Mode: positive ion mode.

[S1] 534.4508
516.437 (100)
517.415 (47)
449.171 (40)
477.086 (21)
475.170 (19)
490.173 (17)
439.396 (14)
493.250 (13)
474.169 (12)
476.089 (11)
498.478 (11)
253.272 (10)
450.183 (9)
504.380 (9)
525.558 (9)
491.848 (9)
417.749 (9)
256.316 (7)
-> Best ion formula, uncertain: C33H60NO4+. It comes off at 15.5 min.

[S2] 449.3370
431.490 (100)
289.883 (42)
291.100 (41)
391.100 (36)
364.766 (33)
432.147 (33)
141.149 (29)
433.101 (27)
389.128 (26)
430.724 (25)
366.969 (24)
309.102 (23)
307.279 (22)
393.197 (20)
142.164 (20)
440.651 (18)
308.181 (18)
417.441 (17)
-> Best ion formula, uncertain: C26H45N2O4+. This scan alone may not settle the call. Much of the strong signal is not assigned to this ion. It comes off at 14.2 min.

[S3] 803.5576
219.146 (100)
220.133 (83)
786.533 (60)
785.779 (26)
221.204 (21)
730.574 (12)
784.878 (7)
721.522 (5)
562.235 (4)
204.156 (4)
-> Tentatively Irganox 3114, CC(C)(C)c1cc(Cn2c(=O)n(Cc3cc(C(C)(C)C)c(O)c(C(C)(C)C)c3)c(=O)n(Cc3cc(C(C)(C)C)c(O)c(C(C)(C)C)c3)c2=O)cc(C(C)(C)C)c1O or a related isomer (C48H69N3O6, [M+NH4]+). The selected precursor is its M+2 isotope peak. It comes off at 14.4 min.

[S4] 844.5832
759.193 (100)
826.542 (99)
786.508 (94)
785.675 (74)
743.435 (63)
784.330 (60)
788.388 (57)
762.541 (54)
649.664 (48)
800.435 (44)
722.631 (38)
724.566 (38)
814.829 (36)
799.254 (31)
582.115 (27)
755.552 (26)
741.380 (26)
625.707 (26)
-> Best ion formula, uncertain: C49H83NO8P+. This scan alone may not settle the call. Much of the strong signal is not assigned to this ion. It comes off at 14.4 min.

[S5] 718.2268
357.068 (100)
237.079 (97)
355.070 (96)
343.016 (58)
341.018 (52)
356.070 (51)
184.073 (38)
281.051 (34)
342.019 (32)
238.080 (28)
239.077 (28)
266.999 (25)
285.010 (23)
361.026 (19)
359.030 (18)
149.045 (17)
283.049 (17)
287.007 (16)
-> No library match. No formula scored well. Fragments with one fitting formula: 149.045 C5H9O5+. It comes off at 15.0 min.

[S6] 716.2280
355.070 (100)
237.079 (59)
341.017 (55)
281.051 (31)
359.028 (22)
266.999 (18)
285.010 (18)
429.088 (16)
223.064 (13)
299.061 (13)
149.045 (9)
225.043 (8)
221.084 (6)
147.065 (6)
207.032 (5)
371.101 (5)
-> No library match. No formula scored well. Fragments with one fitting formula: 149.045 C5H9O5+, 147.065 C6H11O4+. It comes off at 15.0 min.

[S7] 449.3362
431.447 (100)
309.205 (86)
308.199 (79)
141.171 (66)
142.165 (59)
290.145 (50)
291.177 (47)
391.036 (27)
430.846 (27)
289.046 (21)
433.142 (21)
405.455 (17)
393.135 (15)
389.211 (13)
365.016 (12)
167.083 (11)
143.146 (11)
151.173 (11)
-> Best ion formula, uncertain: C26H45N2O4+. This scan alone may not settle the call. Much of the strong signal is not assigned to this ion. It comes off at 14.6 min.

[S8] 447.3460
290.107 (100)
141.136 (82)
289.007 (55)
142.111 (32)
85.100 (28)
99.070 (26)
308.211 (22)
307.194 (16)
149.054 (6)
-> Best ion formula, uncertain: C28H47O4+. This scan alone may not settle the call. Much of the strong signal is not assigned to this ion. It comes off at 15.4 min.

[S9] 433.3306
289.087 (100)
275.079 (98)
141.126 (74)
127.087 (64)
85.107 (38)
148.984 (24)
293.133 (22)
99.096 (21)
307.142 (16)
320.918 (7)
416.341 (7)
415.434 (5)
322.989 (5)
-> Best ion formula, uncertain: C27H45O4+. This scan alone may not settle the call. Much of the strong signal is not assigned to this ion. It comes off at 14.7 min.

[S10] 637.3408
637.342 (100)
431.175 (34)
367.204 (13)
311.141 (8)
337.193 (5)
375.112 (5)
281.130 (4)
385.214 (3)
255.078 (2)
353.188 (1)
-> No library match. Ranked ion formulas (unconfirmed): C34H55O7P2+ (97% of fragment height). The first would be C34H54O7P2 as [M+H]+. Under C34H55O7P2+: peaks explained: 431.175 C20H33O6P2+, 375.112 C16H25O6P2+, 367.204 C20H32O4P+, 353.188 C19H30O4P+, 337.193 C19H30O3P+, 311.141 C16H24O4P+, 281.130 C15H22O3P+, 255.078 C12H16O4P+. It comes off at 15.6 min.

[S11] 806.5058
806.509 (100) C48H69N3NaO6+ precursor
370.174 (34) C18H25N3NaO4+
588.342 (21)
152.007 (10) C3H3N3NaO3+
219.175 (8) C15H23O+
241.157 (7) C15H22NaO+
589.345 (5)
371.177 (4)
-> Tentatively CC(C)Cc1cc(Cn2c(=O)n(Cc3cc(CC(C)C)c(O)c(C(C)(C)C)c3)c(=O)n(Cc3cc(CC(C)C)c(O)c(C(C)(C)C)c3)c2=O)cc(C(C)(C)C)c1O or a related isomer (C48H69N3O6, [M+Na]+). Class: Benzene and substituted derivatives. It comes off at 14.2 min.
Ranked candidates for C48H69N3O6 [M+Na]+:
- Irganox 3114, CC(C)(C)c1cc(Cn2c(=O)n(Cc3cc(C(C)(C)C)c(O)c(C(C)(C)C)c3)c(=O)n(Cc3cc(C(C)(C)C)c(O)c(C(C)(C)C)c3)c2=O)cc(C(C)(C)C)c1O, p=0.30
- CC(C)Cc1cc(Cn2c(=O)n(Cc3cc(CC(C)C)c(O)c(C(C)(C)C)c3)c(=O)n(Cc3cc(CC(C)C)c(O)c(C(C)(C)C)c3)c2=O)cc(C(C)(C)C)c1O, p=0.03
- none of these, p=0.67

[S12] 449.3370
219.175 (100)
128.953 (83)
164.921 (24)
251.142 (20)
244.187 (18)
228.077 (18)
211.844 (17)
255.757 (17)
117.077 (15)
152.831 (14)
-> Best ion formula, uncertain: C26H45N2O4+. This scan alone may not settle the call. It comes off at 14.1 min.

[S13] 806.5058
588.317 (100) C33H45N2NaO6+•
370.157 (50) C26H21NNa+
241.177 (9) C12H26NaO3+
-> C48H69N3NaO6+; most likely C48H69N3O6 as [M+Na]+. No structure assigned. Class: Benzene and substituted derivatives. This scan alone may not settle the call. It comes off at 14.2 min.
Ranked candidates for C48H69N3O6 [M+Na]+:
- Irganox 3114, CC(C)(C)c1cc(Cn2c(=O)n(Cc3cc(C(C)(C)C)c(O)c(C(C)(C)C)c3)c(=O)n(Cc3cc(C(C)(C)C)c(O)c(C(C)(C)C)c3)c2=O)cc(C(C)(C)C)c1O, p=0.30
- none of these, p=0.70

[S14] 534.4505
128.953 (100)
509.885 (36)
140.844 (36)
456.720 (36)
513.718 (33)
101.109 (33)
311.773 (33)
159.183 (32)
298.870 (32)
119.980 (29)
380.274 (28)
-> Best ion formula, uncertain: C33H60NO4+. This scan alone may not settle the call. Much of the strong signal is not assigned to this ion. It comes off at 15.3 min.

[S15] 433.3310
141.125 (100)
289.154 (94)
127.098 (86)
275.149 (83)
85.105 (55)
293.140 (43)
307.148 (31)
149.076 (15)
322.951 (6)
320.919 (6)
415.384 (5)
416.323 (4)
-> Best ion formula, uncertain: C27H45O4+. This scan alone may not settle the call. Much of the strong signal is not assigned to this ion. It comes off at 14.1 min.

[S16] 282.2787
282.279 (100) C18H36NO+ precursor
247.242 (36) C18H31+
265.253 (31) C18H33O+
97.101 (13) C7H13+
135.117 (11) C10H15+
149.133 (10) C11H17+
114.091 (10) C6H12NO+
111.117 (9) C8H15+
128.107 (8) C7H14NO+
95.085 (7) C7H11+
163.148 (7)
121.101 (7) C9H13+
109.101 (7) C8H13+
142.123 (6) C8H16NO+
177.164 (5)
100.075 (5) C5H10NO+
156.138 (5) C9H18NO+
123.117 (5) C9H15+
-> A weak lead: FA 18:1 amide, C18H35NO, [M+H]+. It comes off at 15.4 min.

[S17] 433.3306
149.023 (100) C8H5O3+
433.328 (41) C27H45O4+ precursor
98.984 (21)
128.953 (5)
208.953 (4)
210.950 (4)
-> Best ion formula, uncertain: C27H45O4+. It comes off at 14.6 min.
Ranked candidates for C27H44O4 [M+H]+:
- 2-O-decyl 1-O-nonyl benzene-1,2-dicarboxylate, CCCCCCCCCCOC(=O)c1ccccc1C(=O)OCCCCCCCCC, p=0.16
- none of these, p=0.84

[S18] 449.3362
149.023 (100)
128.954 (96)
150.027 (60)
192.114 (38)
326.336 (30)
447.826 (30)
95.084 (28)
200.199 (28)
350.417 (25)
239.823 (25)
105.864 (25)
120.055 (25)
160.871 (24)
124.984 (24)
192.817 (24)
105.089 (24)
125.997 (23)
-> Best ion formula, uncertain: C26H45N2O4+. It comes off at 14.6 min.

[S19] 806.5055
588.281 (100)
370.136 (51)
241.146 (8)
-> Best ion formula, uncertain: C48H69N3NaO6+. This scan alone may not settle the call. It comes off at 14.3 min.

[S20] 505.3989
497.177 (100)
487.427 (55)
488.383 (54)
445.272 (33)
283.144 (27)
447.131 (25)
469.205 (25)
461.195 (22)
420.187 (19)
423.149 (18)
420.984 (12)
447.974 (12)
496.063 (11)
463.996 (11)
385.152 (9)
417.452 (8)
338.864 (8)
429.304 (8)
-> Reads as siloxane background ion. This scan alone may not settle the call. It comes off at 15.6 min.

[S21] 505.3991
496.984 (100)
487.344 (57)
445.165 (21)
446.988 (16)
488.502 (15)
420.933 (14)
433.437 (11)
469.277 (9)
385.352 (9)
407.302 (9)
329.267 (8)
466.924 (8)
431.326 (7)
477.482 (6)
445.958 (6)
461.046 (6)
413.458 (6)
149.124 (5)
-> Best ion formula, uncertain: C30H53N2O4+. This scan alone may not settle the call. It comes off at 14.8 min.

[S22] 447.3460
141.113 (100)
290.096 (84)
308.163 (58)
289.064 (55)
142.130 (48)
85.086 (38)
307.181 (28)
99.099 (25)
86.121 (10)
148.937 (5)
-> Best ion formula, uncertain: C28H47O4+. This scan alone may not settle the call. Much of the strong signal is not assigned to this ion. It comes off at 15.0 min.

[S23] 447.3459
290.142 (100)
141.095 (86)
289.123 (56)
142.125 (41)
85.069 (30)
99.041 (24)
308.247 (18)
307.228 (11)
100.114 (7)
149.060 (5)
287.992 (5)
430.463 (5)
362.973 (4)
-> Best ion formula, uncertain: C28H47O4+. This scan alone may not settle the call. Much of the strong signal is not assigned to this ion. It comes off at 15.6 min.

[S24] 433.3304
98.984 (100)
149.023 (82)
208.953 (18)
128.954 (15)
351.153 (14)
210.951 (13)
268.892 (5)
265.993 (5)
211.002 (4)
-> Best ion formula, uncertain: C27H45O4+. Much of the strong signal is not assigned to this ion. It comes off at 15.3 min.

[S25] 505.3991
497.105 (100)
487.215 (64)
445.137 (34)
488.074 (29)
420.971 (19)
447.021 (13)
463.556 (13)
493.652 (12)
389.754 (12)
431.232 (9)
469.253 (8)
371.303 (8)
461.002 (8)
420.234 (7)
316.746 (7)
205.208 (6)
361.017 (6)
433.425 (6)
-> Best ion formula, uncertain: C30H53N2O4+. This scan alone may not settle the call. It comes off at 15.0 min.

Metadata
Sample origin: Homo sapiens
Material: plasma
Method: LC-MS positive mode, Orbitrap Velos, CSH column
Extract: modified Folch chloroform/methanol
Dataset: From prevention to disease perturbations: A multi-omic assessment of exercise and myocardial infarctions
